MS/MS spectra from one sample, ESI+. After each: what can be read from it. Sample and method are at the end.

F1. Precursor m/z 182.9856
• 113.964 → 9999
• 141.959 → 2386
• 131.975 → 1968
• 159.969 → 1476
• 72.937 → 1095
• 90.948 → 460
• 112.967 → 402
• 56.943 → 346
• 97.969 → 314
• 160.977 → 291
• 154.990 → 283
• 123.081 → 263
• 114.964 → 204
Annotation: Likely inorganic or metal-containing ion. Retention time: 4.6 min.

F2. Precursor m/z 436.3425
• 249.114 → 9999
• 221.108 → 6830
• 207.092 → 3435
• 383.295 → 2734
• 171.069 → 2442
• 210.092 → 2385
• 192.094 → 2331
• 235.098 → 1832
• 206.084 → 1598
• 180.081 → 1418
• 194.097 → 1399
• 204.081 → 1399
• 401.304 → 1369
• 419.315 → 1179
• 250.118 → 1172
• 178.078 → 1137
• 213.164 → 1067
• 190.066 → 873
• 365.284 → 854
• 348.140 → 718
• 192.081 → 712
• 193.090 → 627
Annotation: Best ion formula, uncertain: C26H46NO4+. A better scan would help confirm this. Retention time: 4.6 min.

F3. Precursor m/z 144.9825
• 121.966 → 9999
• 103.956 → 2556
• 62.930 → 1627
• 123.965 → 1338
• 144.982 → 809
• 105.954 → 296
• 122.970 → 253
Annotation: Likely inorganic or metal-containing ion. Retention time: 4.6 min.

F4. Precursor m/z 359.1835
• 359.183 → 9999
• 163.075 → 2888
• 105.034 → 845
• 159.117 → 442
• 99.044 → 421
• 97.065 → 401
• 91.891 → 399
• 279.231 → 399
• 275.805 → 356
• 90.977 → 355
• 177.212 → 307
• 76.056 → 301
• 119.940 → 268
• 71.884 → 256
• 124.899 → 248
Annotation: Best ion formula, uncertain: C19H28NaO5+. Another ion of the same compound would help confirm this. Retention time: 4.6 min.
Fragment ions: 359.183 = C19H28NaO5+ (precursor); 163.075 = C10H11O2+; 159.117 = C12H15+; 105.034 = C7H5O+; 99.044 = C5H7O2+; 97.065 = C6H9O+

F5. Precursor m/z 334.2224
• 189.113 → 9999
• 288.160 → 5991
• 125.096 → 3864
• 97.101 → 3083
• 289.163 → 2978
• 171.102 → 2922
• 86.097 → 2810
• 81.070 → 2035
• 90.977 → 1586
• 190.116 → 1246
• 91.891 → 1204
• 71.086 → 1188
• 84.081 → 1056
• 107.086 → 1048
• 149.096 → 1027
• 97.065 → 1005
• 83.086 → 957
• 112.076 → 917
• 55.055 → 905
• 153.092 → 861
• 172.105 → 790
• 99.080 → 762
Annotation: Best ion formula, uncertain: C16H32NO6+. Retention time: 4.6 min.
Fragment ions: 189.113 = C9H17O4+; 171.102 = C9H15O3+; 153.092 = C9H13O2+; 149.096 = C10H13O+; 125.096 = C8H13O+; 107.086 = C8H11+; 99.080 = C6H11O+; 97.101 = C7H13+; 97.065 = C6H9O+; 83.086 = C6H11+; 81.070 = C6H9+; 71.086 = C5H11+; 55.055 = C4H7+

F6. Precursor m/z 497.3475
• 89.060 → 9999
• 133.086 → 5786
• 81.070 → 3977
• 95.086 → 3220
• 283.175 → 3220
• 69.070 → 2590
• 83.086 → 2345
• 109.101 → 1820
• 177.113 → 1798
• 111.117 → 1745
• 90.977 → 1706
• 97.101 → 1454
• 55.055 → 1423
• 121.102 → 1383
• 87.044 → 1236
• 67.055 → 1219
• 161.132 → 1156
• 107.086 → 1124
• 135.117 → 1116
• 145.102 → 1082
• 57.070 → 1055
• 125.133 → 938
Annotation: Candidate ion formulas, none certain: C28H49O7+ (96% of fragment height). The first would be C28H48O7 as [M+H]+. If C28H49O7+: peaks explained: 283.175 C12H27O7+, 161.132 C12H17+, 145.102 C11H13+, 135.117 C10H15+, 125.133 C9H17+, 121.102 C9H13+, 111.117 C8H15+, 109.101 C8H13+, 107.086 C8H11+, 97.101 C7H13+, 95.086 C7H11+, 87.044 C4H7O2+, 83.086 C6H11+, 81.070 C6H9+, 69.070 C5H9+, 67.055 C5H7+, 57.070 C4H9+, 55.055 C4H7+. Retention time: 4.6 min.

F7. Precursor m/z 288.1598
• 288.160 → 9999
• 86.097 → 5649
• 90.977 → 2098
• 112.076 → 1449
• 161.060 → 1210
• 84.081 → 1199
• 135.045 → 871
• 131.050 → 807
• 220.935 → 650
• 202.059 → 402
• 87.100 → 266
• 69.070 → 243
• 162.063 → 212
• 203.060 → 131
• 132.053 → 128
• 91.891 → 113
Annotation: Tentatively Piperanine, O=C(C=CCCc1ccc2c(c1)OCO2)N1CCCCC1 or a related isomer (C17H21NO3, [M+H]+). Class: Benzodioxoles. Retention time: 4.6 min.
Fragment ions: 288.160 = C17H22NO3+ (precursor); 161.060 = C10H9O2+; 135.045 = C8H7O2+; 131.050 = C9H7O+; 112.076 = C6H10NO+; 86.097 = C5H12N+; 84.081 = C5H10N+; 69.070 = C5H9+

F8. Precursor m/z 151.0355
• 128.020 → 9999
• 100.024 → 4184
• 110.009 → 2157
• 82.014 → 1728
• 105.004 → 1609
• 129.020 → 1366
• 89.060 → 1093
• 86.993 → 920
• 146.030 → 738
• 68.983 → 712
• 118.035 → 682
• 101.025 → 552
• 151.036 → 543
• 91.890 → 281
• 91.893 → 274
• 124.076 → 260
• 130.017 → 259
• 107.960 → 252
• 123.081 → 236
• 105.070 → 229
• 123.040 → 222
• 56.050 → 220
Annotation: Reads as magnesium adduct ion (MgC5H7N2O2+). Retention time: 4.7 min.

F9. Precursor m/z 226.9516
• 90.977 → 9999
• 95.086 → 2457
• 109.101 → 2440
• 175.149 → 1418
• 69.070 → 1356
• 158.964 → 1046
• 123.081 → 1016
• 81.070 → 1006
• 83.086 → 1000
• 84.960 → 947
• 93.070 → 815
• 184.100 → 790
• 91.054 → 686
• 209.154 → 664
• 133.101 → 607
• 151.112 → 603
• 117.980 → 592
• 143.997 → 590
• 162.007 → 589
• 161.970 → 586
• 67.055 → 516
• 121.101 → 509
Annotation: Reads as salt cluster ion (C3HO4F3Na3+). Retention time: 4.7 min.

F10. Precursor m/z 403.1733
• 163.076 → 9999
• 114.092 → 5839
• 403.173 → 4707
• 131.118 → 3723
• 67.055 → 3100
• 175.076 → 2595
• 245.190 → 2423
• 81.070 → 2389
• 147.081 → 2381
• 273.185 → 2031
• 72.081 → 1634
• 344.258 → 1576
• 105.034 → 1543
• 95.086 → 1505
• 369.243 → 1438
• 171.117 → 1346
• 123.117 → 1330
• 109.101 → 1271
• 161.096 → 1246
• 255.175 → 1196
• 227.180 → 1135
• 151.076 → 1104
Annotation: Best ion formula, uncertain: C20H28NaO7+. A better scan would help confirm this. Retention time: 4.7 min.
Fragment ions: 403.173 = C20H28NaO7+ (precursor); 273.185 = C18H25O2+; 255.175 = C18H23O+; 245.190 = C17H25O+; 227.180 = C17H23+; 175.076 = C11H11O2+; 171.117 = C13H15+; 163.076 = C10H11O2+; 161.096 = C11H13O+; 151.076 = C9H11O2+; 147.081 = C10H11O+; 123.117 = C9H15+; 109.101 = C8H13+; 105.034 = C7H5O+; 95.086 = C7H11+; 81.070 = C6H9+; 67.055 = C5H7+

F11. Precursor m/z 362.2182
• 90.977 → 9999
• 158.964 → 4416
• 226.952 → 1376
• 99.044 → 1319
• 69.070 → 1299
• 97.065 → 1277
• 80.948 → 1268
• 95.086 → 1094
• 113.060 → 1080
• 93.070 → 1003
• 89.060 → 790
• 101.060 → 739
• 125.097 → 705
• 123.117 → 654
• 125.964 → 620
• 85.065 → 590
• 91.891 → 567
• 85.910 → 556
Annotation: Best ion formula, uncertain: C17H32NO7+. A better scan would help confirm this. Much of the strong signal is not assigned to this ion. Retention time: 4.7 min.

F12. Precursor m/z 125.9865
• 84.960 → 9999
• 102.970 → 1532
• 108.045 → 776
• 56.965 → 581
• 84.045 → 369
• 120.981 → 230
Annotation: Reads as calcium adduct ion (CaC3H4NO2+). Retention time: 4.7 min.

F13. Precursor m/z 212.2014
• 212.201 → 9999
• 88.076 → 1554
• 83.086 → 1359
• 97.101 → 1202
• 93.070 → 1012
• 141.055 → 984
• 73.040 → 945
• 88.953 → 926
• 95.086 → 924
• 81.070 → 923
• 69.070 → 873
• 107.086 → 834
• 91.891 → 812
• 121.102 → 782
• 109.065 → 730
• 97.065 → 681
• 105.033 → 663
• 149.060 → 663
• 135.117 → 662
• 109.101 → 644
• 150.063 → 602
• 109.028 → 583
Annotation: Best ion formula, uncertain: C13H26NO+. Retention time: 4.7 min.
Fragment ions: 212.201 = C13H26NO+ (precursor); 135.117 = C10H15+; 109.101 = C8H13+; 109.065 = C7H9O+; 107.086 = C8H11+; 97.101 = C7H13+; 97.065 = C6H9O+; 95.086 = C7H11+; 93.070 = C7H9+; 88.076 = C4H10NO+; 83.086 = C6H11+; 81.070 = C6H9+; 69.070 = C5H9+

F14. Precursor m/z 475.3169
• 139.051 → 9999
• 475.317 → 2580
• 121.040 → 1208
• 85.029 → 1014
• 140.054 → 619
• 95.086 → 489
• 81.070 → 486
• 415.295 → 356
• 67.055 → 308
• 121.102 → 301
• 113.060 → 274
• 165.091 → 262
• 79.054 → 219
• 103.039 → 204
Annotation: Candidate ion formulas, none certain: C27H43N2O5+ (91% of fragment height). If C27H43N2O5+: assigned ions: 139.051 C6H7N2O2+, 121.040 C6H5N2O+, 95.086 C7H11+, 85.029 C4H5O2+, 81.070 C6H9+. Retention time: 4.7 min.

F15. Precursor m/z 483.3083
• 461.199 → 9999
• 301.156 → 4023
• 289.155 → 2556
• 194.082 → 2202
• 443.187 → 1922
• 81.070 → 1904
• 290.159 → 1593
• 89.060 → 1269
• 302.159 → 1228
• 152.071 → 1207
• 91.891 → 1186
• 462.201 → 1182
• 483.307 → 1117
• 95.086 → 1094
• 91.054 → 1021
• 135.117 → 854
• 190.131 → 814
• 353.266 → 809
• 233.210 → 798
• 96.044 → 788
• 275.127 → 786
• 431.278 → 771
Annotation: By mass alone: 152.071 C8H10NO2+, 135.117 C10H15+, 96.044 C5H6NO+, 95.086 C7H11+, 91.054 C7H7+, 89.060 C4H9O2+, 81.070 C6H9+. Retention time: 4.8 min.

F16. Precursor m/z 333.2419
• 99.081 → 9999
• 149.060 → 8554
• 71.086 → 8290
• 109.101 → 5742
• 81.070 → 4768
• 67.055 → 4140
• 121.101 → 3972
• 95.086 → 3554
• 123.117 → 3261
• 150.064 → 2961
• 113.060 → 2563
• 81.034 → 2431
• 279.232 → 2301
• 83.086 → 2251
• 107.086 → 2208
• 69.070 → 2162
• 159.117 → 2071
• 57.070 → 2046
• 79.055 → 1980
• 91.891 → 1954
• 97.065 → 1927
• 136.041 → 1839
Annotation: Best ion formula, uncertain: C21H33O3+. A better scan would help confirm this. Retention time: 4.8 min.
Fragment ions: 279.232 = C18H31O2+; 159.117 = C12H15+; 149.060 = C9H9O2+; 123.117 = C9H15+; 121.101 = C9H13+; 113.060 = C6H9O2+; 109.101 = C8H13+; 107.086 = C8H11+; 99.081 = C6H11O+; 97.065 = C6H9O+; 95.086 = C7H11+; 83.086 = C6H11+; 81.070 = C6H9+; 81.034 = C5H5O+; 79.055 = C6H7+; 71.086 = C5H11+; 69.070 = C5H9+; 67.055 = C5H7+; 57.070 = C4H9+

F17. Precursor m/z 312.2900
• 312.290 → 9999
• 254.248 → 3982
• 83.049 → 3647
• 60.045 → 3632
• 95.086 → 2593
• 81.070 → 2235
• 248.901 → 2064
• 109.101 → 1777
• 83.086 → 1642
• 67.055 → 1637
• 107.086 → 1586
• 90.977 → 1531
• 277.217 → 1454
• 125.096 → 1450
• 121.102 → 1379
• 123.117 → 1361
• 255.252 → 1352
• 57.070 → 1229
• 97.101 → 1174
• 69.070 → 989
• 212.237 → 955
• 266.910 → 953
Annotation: Best ion formula, uncertain: C19H38NO2+. Retention time: 4.8 min.
Fragment ions: 312.290 = C19H38NO2+ (precursor); 254.248 = C16H32NO+; 212.237 = C14H30N+; 125.096 = C8H13O+; 123.117 = C9H15+; 121.102 = C9H13+; 109.101 = C8H13+; 107.086 = C8H11+; 97.101 = C7H13+; 95.086 = C7H11+; 83.086 = C6H11+; 83.049 = C5H7O+; 81.070 = C6H9+; 69.070 = C5H9+; 67.055 = C5H7+; 60.045 = C2H6NO+; 57.070 = C4H9+

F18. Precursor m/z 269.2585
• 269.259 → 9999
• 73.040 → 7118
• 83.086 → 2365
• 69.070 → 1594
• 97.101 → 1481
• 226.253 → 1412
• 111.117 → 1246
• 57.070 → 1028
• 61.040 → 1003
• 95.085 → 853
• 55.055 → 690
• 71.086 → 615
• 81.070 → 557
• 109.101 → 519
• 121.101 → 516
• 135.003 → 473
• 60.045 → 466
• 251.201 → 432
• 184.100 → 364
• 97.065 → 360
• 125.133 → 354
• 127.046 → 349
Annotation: Likely formula C16H32N2O ([M+H]+, ion C16H33N2O+). Retention time: 4.9 min.
Fragment ions: 269.259 = C16H33N2O+ (precursor); 226.253 = C15H32N+; 125.133 = C9H17+; 121.101 = C9H13+; 111.117 = C8H15+; 109.101 = C8H13+; 97.101 = C7H13+; 97.065 = C6H9O+; 95.085 = C7H11+; 83.086 = C6H11+; 81.070 = C6H9+; 73.040 = C2H5N2O+; 71.086 = C5H11+; 69.070 = C5H9+; 60.045 = C2H6NO+; 57.070 = C4H9+; 55.055 = C4H7+

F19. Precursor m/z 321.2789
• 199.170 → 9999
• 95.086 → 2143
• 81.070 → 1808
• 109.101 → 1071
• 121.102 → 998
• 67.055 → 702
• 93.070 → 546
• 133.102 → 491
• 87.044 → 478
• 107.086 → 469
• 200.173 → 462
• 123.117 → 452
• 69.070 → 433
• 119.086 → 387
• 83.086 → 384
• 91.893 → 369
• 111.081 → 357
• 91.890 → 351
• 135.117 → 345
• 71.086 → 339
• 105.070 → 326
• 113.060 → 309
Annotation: Best ion formula, uncertain: C21H37O2+. A better scan would help confirm this. Retention time: 4.9 min.
Possible structures for C21H36O2 [M+H]+ (probability): pregnanediol, CC(O)C1CCC2C3CCC4CC(O)CCC4(C)C3CCC12C, p=0.09; not listed, p=0.91
Fragment ions: 199.170 = C12H23O2+; 133.102 = C10H13+; 123.117 = C9H15+; 121.102 = C9H13+; 109.101 = C8H13+; 107.086 = C8H11+; 95.086 = C7H11+; 93.070 = C7H9+; 87.044 = C4H7O2+; 81.070 = C6H9+; 69.070 = C5H9+; 67.055 = C5H7+

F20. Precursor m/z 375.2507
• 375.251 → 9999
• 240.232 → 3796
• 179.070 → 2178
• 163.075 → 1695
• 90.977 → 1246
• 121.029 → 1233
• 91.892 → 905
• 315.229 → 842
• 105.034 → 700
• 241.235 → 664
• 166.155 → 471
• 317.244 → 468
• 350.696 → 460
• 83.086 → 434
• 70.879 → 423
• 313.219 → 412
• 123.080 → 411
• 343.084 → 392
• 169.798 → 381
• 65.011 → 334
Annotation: Best ion formula, uncertain: C21H36NaO4+. A better scan would help confirm this. Retention time: 4.9 min.

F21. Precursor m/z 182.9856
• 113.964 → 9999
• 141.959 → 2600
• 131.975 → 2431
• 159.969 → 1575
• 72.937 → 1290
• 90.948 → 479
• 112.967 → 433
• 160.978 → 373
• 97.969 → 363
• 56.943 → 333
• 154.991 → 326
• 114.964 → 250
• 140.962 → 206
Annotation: Likely inorganic or metal-containing ion. Retention time: 4.9 min.

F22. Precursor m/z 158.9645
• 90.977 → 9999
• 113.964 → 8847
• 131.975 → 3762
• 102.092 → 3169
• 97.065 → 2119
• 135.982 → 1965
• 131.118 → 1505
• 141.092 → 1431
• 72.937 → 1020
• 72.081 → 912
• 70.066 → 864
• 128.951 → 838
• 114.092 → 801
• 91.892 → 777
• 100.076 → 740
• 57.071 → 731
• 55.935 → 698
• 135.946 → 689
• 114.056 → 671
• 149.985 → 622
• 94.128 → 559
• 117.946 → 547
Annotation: Likely inorganic or metal-containing ion. Retention time: 4.9 min.

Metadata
Source: Homo sapiens
Acquired on: Q Exactive
Study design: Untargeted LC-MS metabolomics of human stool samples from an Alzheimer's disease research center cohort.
This injection: material: stool
Dataset: U19 Stanford ADRC Samples
MassIVE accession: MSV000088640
